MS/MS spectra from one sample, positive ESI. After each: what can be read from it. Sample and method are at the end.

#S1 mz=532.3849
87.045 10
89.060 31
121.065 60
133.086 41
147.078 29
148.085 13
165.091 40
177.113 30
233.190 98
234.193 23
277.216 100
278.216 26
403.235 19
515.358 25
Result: Mass differences fit NH3 to 515.358. Main product ions: 515.358 C28H51O8+, 277.216 C18H29O2+, 233.190 C16H25O+, 165.091 C10H13O2+, 121.065 C8H9O+, 87.045 C4H7O2+. [M+NH4]+ of C28H50O8, probably CC(C)(C)CC(C)(C)c1ccc(OCCOCCOCCOCCOCCOCCOCCO)cc1. Likely class: Benzene and substituted derivatives. Estimated probability 0.74. Observed at 6.9 min.
Ranked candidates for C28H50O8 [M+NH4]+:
- 0.74 CC(C)(C)CC(C)(C)c1ccc(OCCOCCOCCOCCOCCOCCOCCO)cc1
- 0.26 none of these

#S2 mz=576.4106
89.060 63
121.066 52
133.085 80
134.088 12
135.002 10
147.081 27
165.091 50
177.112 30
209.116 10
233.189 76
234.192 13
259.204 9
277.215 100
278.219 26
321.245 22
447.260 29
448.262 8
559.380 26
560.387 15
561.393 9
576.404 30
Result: Main product ions: 277.215 C18H29O2+, 233.189 C16H25O+, 177.112 C8H17O4+, 165.091 C10H13O2+, 133.085 C6H13O3+, 89.060 C4H9O2+. [M+NH4]+ of C30H54O9; best candidate, uncertain: Anapoe-X-114, CC(C)(C)CC(C)(C)c1ccc(OCCOCCOCCOCCOCCOCCOCCOCCO)cc1. Estimated probability 0.57. Observed at 6.9 min.
Ranked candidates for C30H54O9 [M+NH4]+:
- 0.57 Anapoe-X-114, CC(C)(C)CC(C)(C)c1ccc(OCCOCCOCCOCCOCCOCCOCCOCCO)cc1
- 0.43 none of these

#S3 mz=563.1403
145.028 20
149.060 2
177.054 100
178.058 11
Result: Main product ions: 177.054 C10H9O3+, 145.028 C9H5O2+. Best ion formula, uncertain: C26H27O14+. Estimated probability 0.82. Observed at 3.7 min.
Ranked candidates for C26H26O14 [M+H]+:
- 0.26 COc1cc(C=CC(=O)OC(C(=O)O)C(O)C(OC(=O)C=Cc2ccc(O)c(OC)c2)C(O)C(=O)O)ccc1O
- 0.09 COc1cc(C=CC(=O)OC(C(=O)O)C(O)C(O)C(OC(=O)C=Cc2ccc(O)c(OC)c2)C(=O)O)ccc1O (in silico)
- 0.65 none of these

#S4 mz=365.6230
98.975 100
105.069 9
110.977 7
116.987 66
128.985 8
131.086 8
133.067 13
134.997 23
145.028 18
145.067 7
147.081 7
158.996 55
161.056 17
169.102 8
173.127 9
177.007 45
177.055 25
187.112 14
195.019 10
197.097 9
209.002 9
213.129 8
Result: By mass alone: 131.086 C10H11+. Observed at 3.7 min.

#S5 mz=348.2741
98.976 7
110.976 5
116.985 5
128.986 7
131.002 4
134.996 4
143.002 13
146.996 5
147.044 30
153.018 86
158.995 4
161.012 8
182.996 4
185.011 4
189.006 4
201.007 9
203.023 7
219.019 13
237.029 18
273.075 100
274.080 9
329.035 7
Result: Best ion formula, uncertain: C18H38NO5+. This scan alone may not settle the call. Much of the strong signal is not assigned to this ion. Observed at 3.7 min.

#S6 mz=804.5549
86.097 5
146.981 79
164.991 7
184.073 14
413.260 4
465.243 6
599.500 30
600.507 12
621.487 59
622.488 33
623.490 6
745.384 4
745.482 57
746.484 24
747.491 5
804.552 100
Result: Mass differences fit C3H9N to 745.482. Fragments: 747.491 C41H73NaO8P+, 600.507 C33H72NNaO4P+, 164.991 C2H7NaO5P+, 146.981 C2H5NaO4P+. C44H80NNaO8P+; most likely C44H80NO8P as [M+Na]+. No structure assigned. Likely class: Glycerophospholipids. Estimated probability 0.82. Observed at 9.4 min.

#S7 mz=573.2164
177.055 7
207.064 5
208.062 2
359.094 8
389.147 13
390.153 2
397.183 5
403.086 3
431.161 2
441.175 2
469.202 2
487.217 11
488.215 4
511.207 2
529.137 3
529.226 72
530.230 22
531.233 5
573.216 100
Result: Mass differences fit CO2 to 529.226, C3H2O3 to 487.217. Assigned ions: 529.226 C23H38NaO12+, 397.183 C18H30NaO8+, 359.094 C13H20NaO10+, 207.064 C11H11O4+, 177.055 C10H9O3+. C24H38NaO14+; most likely C24H38O14 as [M+Na]+. No structure assigned. Estimated probability 0.86. Observed at 4.0 min.

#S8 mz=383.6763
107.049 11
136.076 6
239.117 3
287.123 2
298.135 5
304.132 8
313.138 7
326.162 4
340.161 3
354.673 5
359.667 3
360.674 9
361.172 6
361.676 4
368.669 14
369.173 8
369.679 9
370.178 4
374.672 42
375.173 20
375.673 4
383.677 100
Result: By mass alone: 136.076 C8H10NO+, 107.049 C7H7O+. Observed at 4.5 min.

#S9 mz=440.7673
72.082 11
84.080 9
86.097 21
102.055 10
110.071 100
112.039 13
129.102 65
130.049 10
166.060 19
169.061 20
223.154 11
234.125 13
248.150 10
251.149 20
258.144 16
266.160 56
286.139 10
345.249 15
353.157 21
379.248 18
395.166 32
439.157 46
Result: By mass alone: 169.061 C7H9N2O3+, 130.049 C5H8NO3+, 112.039 C5H6NO2+, 110.071 C5H8N3+, 102.055 C4H8NO2+, 86.097 C5H12N+, 84.080 C5H10N+. Observed at 3.6 min.

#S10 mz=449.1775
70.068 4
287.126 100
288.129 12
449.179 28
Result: Mass differences fit C6H10O5 to 287.126. C21H30NaO9+; most likely C21H30O9 as [M+Na]+. No structure assigned. This scan alone may not settle the call. Estimated probability 0.87. Observed at 3.7 min.

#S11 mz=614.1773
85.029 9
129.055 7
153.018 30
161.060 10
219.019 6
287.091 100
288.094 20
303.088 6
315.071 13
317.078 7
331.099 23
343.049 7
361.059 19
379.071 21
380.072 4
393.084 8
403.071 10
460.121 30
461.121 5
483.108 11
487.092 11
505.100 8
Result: By mass alone: 129.055 C6H9O3+, 85.029 C4H5O2+. Observed at 4.2 min.

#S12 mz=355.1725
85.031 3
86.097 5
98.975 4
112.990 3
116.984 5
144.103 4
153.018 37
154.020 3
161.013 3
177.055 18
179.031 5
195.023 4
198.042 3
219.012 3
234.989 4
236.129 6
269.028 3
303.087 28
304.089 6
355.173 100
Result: By mass alone: 144.103 C7H14NO2+, 86.097 C5H12N+. Observed at 3.8 min.

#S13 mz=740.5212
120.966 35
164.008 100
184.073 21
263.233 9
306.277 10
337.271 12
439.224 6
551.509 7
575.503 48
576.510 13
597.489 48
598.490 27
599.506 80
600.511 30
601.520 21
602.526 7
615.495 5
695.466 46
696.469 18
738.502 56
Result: Mass differences fit C2H7N to 695.466. Fragment formulas: 599.506 C39H67O4+, 597.489 C39H65O4+. Best ion formula, uncertain: C41H75NO8P+. Likely class: Glycerophospholipids. Estimated probability 0.87. Observed at 8.7 min.

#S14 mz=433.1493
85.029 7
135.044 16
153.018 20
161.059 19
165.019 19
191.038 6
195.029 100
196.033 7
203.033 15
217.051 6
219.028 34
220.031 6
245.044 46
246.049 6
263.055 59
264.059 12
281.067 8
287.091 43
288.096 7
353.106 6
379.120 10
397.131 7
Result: Mass differences fit C6H10O4 to 287.091. Assigned ions: 263.055 C13H11O6+, 245.044 C13H9O5+, 195.029 C9H7O5+. C22H25O9+; most likely C22H24O9 as [M+H]+. No structure assigned. Estimated probability 0.86. Observed at 4.2 min.

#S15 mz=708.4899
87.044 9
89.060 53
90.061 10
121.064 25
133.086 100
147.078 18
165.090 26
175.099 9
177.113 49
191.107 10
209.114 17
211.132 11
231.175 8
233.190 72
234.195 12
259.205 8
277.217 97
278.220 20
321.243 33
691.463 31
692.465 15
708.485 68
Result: Mass differences fit NH3 to 691.463. Fragments: 321.243 C20H33O3+, 277.217 C18H29O2+, 233.190 C16H25O+, 177.113 C8H17O4+, 133.086 C6H13O3+, 89.060 C4H9O2+. [M+NH4]+ of C36H66O12; best candidate, uncertain: Octoxynol-11, CC(C)(C)CC(C)(C)c1ccc(OCCOCCOCCOCCOCCOCCOCCOCCOCCOCCOCCO)cc1. Estimated probability 0.56. Observed at 6.9 min.
Ranked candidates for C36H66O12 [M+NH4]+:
- 0.56 Octoxynol-11, CC(C)(C)CC(C)(C)c1ccc(OCCOCCOCCOCCOCCOCCOCCOCCOCCOCCOCCO)cc1
- 0.08 CCCCCCCCc1ccc(OCCOCCOCCOCCOCCOCCOCCOCCOCCOCCOCCO)cc1
- 0.36 none of these

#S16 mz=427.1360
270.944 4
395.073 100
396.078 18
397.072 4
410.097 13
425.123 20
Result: Ion formula C21H24NaO8+; adduct and structure open. This scan alone may not settle the call. Much of the strong signal is not assigned to this ion. Observed at 5.4 min.

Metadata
Source given for the study: food metagenome
Mass spectrometer: maXis
Preparation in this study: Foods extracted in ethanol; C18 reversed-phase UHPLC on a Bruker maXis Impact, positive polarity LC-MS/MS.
Material: food
Method: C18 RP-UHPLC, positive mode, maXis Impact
Extract: ethanol
Dose: 10x dilution
Project: FOOD Project - Plate 1
Tags: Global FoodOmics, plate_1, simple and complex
